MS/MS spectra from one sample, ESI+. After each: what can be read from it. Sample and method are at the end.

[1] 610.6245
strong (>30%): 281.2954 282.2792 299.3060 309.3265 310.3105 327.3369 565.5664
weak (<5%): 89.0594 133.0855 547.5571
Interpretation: Ion formula probably C38H80N3O2+. Another ion of the same compound would help confirm this. Retention 12.1 min.
Peaks:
281.2954 = C18H37N2+
282.2792 = C18H36NO+
299.3060 = C18H39N2O+
309.3265 = C20H41N2+
310.3105 = C20H40NO+
327.3369 = C20H43N2O+
565.5664 = C36H73N2O2+ loss of C2H7N

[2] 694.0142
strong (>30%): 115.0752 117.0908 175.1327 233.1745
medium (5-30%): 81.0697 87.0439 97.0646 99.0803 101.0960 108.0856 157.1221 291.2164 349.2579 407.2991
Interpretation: By mass alone: 157.1221 C9H17O2+, 117.0908 C6H13O2+, 115.0752 C6H11O2+, 101.0960 C6H13O+, 99.0803 C6H11O+, 97.0646 C6H9O+, 87.0439 C4H7O2+, 81.0697 C6H9+. Retention 11.9 min.

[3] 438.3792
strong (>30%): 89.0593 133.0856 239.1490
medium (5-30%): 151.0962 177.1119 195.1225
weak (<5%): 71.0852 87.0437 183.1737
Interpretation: Likely formula C23H48O6 ([M+NH4]+, ion C23H52NO6+). Class: Organooxygen compounds. Retention 12.0 min.
Peaks:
151.0962 = C6H15O4+
195.1225 = C8H19O5+
239.1490 = C10H23O6+
Chance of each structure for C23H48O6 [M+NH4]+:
2-[2-[2-[2-(2-tridecoxyethoxy)ethoxy]ethoxy]ethoxy]ethanol, CCCCCCCCCCCCCOCCOCCOCCOCCOCCO (20%)
CCCCCCCCCCCC(C)OCCOCCOCCOCCOCCO (in silico) (11%)
not listed (69%)

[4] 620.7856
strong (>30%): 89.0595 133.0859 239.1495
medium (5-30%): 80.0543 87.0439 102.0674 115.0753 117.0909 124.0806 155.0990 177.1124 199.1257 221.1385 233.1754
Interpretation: By mass alone: 117.0909 C6H13O2+, 115.0753 C6H11O2+, 89.0595 C4H9O2+, 87.0439 C4H7O2+. Retention 11.9 min.

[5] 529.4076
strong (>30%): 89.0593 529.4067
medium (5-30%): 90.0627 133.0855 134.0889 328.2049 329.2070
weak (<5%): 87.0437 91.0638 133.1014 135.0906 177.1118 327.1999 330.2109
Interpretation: [M+Na]+ of C28H58O7; a weak lead is CCCCCCCCCCCCCCCCOCCOCCOCCOCCOCCOCCO or something close to it. Class: Organooxygen compounds. Another ion of the same compound would help confirm this. Retention 12.2 min.
Peaks:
87.0437 = C4H7O2+
529.4067 = C28H58NaO7+ precursor

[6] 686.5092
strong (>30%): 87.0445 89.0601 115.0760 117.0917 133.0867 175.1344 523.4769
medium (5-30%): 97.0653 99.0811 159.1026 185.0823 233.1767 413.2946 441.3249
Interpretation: By mass alone: 89.0601 C4H9O2+, 87.0445 C4H7O2+. Retention 11.9 min.

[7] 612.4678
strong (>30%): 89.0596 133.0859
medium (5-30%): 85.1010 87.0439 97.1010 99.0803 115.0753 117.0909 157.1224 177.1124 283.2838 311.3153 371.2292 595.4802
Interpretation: Likely formula C31H62O10 ([M+NH4]+, ion C31H66NO10+). A better scan would help confirm this. Retention 12.1 min.
Peaks:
85.1010 = C6H13+
87.0439 = C4H7O2+
89.0596 = C4H9O2+
97.1010 = C7H13+
99.0803 = C6H11O+
115.0753 = C6H11O2+
117.0909 = C6H13O2+
157.1224 = C9H17O2+
177.1124 = C8H17O4+

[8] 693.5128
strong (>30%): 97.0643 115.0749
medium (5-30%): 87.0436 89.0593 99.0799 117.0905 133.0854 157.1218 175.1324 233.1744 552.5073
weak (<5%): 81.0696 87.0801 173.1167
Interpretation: By mass alone: 157.1218 C9H17O2+, 117.0905 C6H13O2+, 115.0749 C6H11O2+, 99.0799 C6H11O+, 97.0643 C6H9O+, 89.0593 C4H9O2+, 87.0436 C4H7O2+. Retention 11.9 min.

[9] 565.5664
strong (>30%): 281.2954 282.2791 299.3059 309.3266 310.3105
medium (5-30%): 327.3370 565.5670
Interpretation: [M+H]+ of C36H72N2O2; probably N-[2-(hexadecanoylamino)ethyl]octadecanamide, CCCCCCCCCCCCCCCCCC(=O)NCCNC(=O)CCCCCCCCCCCCCCC or a near isomer. Retention 12.0 min.
Peaks:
281.2954 = C18H37N2+
282.2791 = C18H36NO+
299.3059 = C18H39N2O+
309.3266 = C20H41N2+
310.3105 = C20H40NO+
327.3370 = C20H43N2O+
565.5670 = C36H73N2O2+ precursor
Chance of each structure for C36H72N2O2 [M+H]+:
N-[2-(hexadecanoylamino)ethyl]octadecanamide, CCCCCCCCCCCCCCCCCC(=O)NCCNC(=O)CCCCCCCCCCCCCCC (73%)
not listed (27%)

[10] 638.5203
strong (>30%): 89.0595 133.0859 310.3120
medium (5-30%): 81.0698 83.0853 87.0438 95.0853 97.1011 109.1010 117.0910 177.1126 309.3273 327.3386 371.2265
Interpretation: [M+NH4]+ of C34H68O9; a weak lead is CCCCCCCCC=CCCCCCCCCOCCOCCOCCOCCOCCOCCOCCOCCO or something close to it. Retention 12.1 min.
Peaks:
81.0698 = C6H9+
83.0853 = C6H11+
87.0438 = C4H7O2+
95.0853 = C7H11+
97.1011 = C7H13+
109.1010 = C8H13+
117.0910 = C6H13O2+
371.2265 = C16H35O9+
Chance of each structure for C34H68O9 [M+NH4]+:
CCCCCCCCC=CCCCCCCCCOCCOCCOCCOCCOCCOCCOCCOCCO (50%)
CCCCCCCCC=CCCCCCCCCC(O)COCCOCCOCCOCCOCCOCCOCCO (6%)
not listed (44%)

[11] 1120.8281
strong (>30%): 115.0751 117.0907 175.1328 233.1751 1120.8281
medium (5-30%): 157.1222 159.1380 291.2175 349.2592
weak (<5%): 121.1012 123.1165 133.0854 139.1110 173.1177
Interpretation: By mass alone: 159.1380 C9H19O2+, 157.1222 C9H17O2+, 117.0907 C6H13O2+, 115.0751 C6H11O2+. Retention 12.0 min.

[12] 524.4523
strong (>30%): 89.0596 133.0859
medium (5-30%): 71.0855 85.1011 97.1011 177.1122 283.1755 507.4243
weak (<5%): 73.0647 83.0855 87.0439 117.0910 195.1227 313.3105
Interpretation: [M+NH4]+ of C28H58O7; a weak lead is CCCCCCCCCCCCCCCCOCCOCCOCCOCCOCCOCCO or something close to it. Class: Organooxygen compounds. Retention 12.2 min.
Peaks:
71.0855 = C5H11+
83.0855 = C6H11+
85.1011 = C6H13+
97.1011 = C7H13+
283.1755 = C12H27O7+
507.4243 = C28H59O7+ loss of NH3
Chance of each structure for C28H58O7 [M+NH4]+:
CCCCCCCCCCCCCCCCOCCOCCOCCOCCOCCOCCO (57%)
not listed (43%)

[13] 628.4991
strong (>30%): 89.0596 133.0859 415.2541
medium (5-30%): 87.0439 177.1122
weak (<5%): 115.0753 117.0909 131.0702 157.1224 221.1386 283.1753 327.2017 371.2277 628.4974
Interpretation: [M+NH4]+ of C32H66O10; a weak lead is CCCCCCCCCCCCCCOCCOCCOCCOCCOCCOCCOCCOCCOCCO or something close to it. Class: Organooxygen compounds. Retention 12.1 min.
Peaks:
87.0439 = C4H7O2+
89.0596 = C4H9O2+
177.1122 = C8H17O4+
415.2541 = C18H39O10+
628.4974 = C32H70NO10+ precursor
Chance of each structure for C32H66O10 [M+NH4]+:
CCCCCCCCCCCCCCOCCOCCOCCOCCOCCOCCOCCOCCOCCO (66%)
not listed (34%)

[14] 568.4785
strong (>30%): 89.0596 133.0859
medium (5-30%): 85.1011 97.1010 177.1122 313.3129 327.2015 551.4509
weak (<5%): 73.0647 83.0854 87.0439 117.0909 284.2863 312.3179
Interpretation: [M+NH4]+ of C30H62O8; a weak lead is CCCCCCCCCCCCCCCCOCCOCCOCCOCCOCCOCCOCCO or something close to it. Class: Organooxygen compounds. Retention 12.1 min.
Peaks:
83.0854 = C6H11+
85.1011 = C6H13+
87.0439 = C4H7O2+
97.1010 = C7H13+
117.0909 = C6H13O2+
327.2015 = C14H31O8+
551.4509 = C30H63O8+ loss of NH3
Chance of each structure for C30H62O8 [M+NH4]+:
CCCCCCCCCCCCCCCCOCCOCCOCCOCCOCCOCCOCCO (70%)
not listed (30%)

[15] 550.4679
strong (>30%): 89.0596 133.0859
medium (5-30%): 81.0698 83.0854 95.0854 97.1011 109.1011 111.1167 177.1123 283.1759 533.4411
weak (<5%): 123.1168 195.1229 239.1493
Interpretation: [M+NH4]+ of C30H60O7; a weak lead is CCCCCCCCC=CCCCCCCCCOCCOCCOCCOCCOCCOCCO or something close to it. Retention 12.1 min.
Peaks:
81.0698 = C6H9+
83.0854 = C6H11+
95.0854 = C7H11+
97.1011 = C7H13+
109.1011 = C8H13+
111.1167 = C8H15+
283.1759 = C12H27O7+
533.4411 = C30H61O7+ loss of NH3
Chance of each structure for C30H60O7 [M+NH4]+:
CCCCCCCCC=CCCCCCCCCOCCOCCOCCOCCOCCOCCO (57%)
not listed (43%)

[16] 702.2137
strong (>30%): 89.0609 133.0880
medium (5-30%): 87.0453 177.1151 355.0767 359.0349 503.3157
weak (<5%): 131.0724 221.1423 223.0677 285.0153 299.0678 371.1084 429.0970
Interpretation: Reads as siloxane background ion. A better scan would help confirm this. Retention 12.1 min.

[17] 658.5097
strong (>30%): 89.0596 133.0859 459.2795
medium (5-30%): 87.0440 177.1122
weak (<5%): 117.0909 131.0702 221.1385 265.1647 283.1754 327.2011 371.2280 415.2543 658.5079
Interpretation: Likely formula C33H68O11 ([M+NH4]+, ion C33H72NO11+). Class: Organooxygen compounds. Retention 12.1 min.
Peaks:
87.0440 = C4H7O2+
89.0596 = C4H9O2+
177.1122 = C8H17O4+
459.2795 = C20H43O11+
658.5079 = C33H72NO11+ precursor
Chance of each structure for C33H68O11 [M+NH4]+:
C13-Alcohol-10-ethoxylate, CCCCCCCCCCCCCOCCOCCOCCOCCOCCOCCOCCOCCOCCOCCO (23%)
CCCCCCCCCCCC(C)OCCOCCOCCOCCOCCOCCOCCOCCOCCOCCO (20%)
CC(C)CCCCCCCCCCOCCOCCOCCOCCOCCOCCOCCOCCOCCOCCO (5%)
not listed (52%)

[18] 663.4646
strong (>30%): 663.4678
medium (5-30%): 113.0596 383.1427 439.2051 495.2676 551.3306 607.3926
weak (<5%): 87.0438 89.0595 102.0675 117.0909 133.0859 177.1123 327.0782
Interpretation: Ion formula probably C33H68NaO11+. Another ion of the same compound would help confirm this. Retention 12.1 min.

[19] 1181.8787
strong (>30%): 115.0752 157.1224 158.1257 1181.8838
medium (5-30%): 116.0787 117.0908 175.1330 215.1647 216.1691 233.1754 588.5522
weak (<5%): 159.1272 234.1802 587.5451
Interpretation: By mass alone: 157.1224 C9H17O2+, 117.0908 C6H13O2+, 115.0752 C6H11O2+. Retention 12.0 min.

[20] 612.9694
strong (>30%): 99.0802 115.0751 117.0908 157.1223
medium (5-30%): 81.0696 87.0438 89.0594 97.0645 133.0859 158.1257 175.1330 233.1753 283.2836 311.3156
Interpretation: By mass alone: 157.1223 C9H17O2+, 117.0908 C6H13O2+, 115.0751 C6H11O2+, 99.0802 C6H11O+, 97.0645 C6H9O+, 89.0594 C4H9O2+, 87.0438 C4H7O2+, 81.0696 C6H9+. Retention 12.1 min.

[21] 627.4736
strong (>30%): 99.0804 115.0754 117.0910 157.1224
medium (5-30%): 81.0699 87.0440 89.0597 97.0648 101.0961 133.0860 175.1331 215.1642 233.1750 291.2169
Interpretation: By mass alone: 157.1224 C9H17O2+, 117.0910 C6H13O2+, 115.0754 C6H11O2+, 101.0961 C6H13O+, 99.0804 C6H11O+, 97.0648 C6H9O+, 89.0597 C4H9O2+, 87.0440 C4H7O2+, 81.0699 C6H9+. Retention 12.2 min.

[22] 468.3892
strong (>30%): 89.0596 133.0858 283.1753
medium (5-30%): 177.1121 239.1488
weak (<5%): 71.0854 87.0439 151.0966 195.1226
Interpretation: Likely formula C24H50O7 ([M+NH4]+, ion C24H54NO7+). Retention 12.0 min.
Peaks:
195.1226 = C8H19O5+
239.1488 = C10H23O6+
283.1753 = C12H27O7+
Chance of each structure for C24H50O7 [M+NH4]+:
Hexaethylene glycol monododecyl ether, CCCCCCCCCCCCOCCOCCOCCOCCOCCOCCO (38%)
CCCCCCCCCCC(C)OCCOCCOCCOCCOCCOCCO (in silico) (5%)
not listed (57%)

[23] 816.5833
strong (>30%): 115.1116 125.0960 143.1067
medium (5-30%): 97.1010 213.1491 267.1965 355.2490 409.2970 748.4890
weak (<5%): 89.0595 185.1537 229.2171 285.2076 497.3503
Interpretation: By mass alone: 143.1067 C8H15O2+, 125.0960 C8H13O+, 115.1116 C7H15O+, 97.1010 C7H13+. Retention 12.1 min.

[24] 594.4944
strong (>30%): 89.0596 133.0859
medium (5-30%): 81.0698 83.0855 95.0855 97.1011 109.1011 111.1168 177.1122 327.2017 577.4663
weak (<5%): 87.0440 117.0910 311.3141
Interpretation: [M+NH4]+ of C32H64O8; a weak lead is CCCCCCCCC=CCCCCCCCCOCCOCCOCCOCCOCCOCCOCCO or something close to it. Class: Organooxygen compounds. Retention 12.1 min.
Peaks:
81.0698 = C6H9+
83.0855 = C6H11+
87.0440 = C4H7O2+
95.0855 = C7H11+
97.1011 = C7H13+
109.1011 = C8H13+
111.1168 = C8H15+
117.0910 = C6H13O2+
327.2017 = C14H31O8+
577.4663 = C32H65O8+ loss of NH3
Chance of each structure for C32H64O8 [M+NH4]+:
CCCCCCCCC=CCCCCCCCCOCCOCCOCCOCCOCCOCCOCCO (56%)
not listed (44%)

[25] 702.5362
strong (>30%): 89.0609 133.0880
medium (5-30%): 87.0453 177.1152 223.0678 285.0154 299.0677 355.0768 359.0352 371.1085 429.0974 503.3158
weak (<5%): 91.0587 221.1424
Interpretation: Ion formula C35H76NO12+; adduct and structure open. A better scan would help confirm this. Retention 12.1 min.

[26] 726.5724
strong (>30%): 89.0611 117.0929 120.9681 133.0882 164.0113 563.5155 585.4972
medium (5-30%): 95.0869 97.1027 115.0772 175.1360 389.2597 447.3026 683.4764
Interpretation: Ion formula probably C38H80NO11+. A better scan would help confirm this. Retention 12.1 min.

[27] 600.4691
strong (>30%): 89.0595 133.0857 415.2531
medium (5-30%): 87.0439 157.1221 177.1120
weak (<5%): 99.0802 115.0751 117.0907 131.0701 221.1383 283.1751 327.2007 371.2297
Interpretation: [M+NH4]+ of C30H62O10; probably Polidocanol, CCCCCCCCCCCCOCCOCCOCCOCCOCCOCCOCCOCCOCCO or a near isomer. Class: Organooxygen compounds. Retention 11.9 min.
Peaks:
87.0439 = C4H7O2+
89.0595 = C4H9O2+
115.0751 = C6H11O2+
157.1221 = C9H17O2+
177.1120 = C8H17O4+
415.2531 = C18H39O10+
Chance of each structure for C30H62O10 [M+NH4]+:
Polidocanol, CCCCCCCCCCCCOCCOCCOCCOCCOCCOCCOCCOCCOCCO (86%)
not listed (14%)

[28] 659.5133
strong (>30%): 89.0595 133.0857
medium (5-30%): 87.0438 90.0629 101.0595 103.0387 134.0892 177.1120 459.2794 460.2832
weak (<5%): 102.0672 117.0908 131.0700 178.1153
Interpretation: Ion formula probably C33H72NO11+. The selected precursor is its M+1 isotope peak. Retention 12.0 min.

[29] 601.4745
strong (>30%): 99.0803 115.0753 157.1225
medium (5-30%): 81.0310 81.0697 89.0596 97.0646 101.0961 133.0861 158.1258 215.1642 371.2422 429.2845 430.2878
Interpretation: Ion formula probably C30H66NO10+. The selected precursor is its M+1 isotope peak. Retention 12.1 min.

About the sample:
Organism: Burkholderia
MS platform: Orbitrap ID-X
Sample metadata: medium: M9; method: Orbitrap ID-X LC-MS/MS; extract: XAD resin
Study: Non-targeted LC-MS/MS of culture extract of heterologous lasso peptide production strains
Keywords: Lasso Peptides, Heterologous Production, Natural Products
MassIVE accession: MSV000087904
